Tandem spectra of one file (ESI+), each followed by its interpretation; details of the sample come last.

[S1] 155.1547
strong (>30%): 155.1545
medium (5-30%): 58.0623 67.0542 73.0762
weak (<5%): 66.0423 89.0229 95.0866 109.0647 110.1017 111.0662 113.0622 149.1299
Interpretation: C9H19N2+; most likely C9H18N2 as [M+H]+. No structure assigned.

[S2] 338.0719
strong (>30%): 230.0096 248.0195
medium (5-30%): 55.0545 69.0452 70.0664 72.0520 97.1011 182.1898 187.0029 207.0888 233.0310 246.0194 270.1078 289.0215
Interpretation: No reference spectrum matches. Formula: undetermined. By mass alone: 97.1011 C7H13+, 69.0452 C3H5N2+, 55.0545 C4H7+.

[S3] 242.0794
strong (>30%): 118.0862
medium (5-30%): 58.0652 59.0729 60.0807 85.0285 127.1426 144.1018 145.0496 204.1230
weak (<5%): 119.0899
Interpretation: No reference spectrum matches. Formula candidates: C7H17NO6P+ (score 0.31, explains 61%); C12H13NNaO3+ (score 0.11, explains 57%). Losses from the precursor: H3PO4 to 144.1018. By mass alone: 144.1018 C7H14NO2+, 118.0862 C5H12NO2+, 85.0285 C4H5O2+, 60.0807 C3H10N+, 58.0652 C3H8N+.
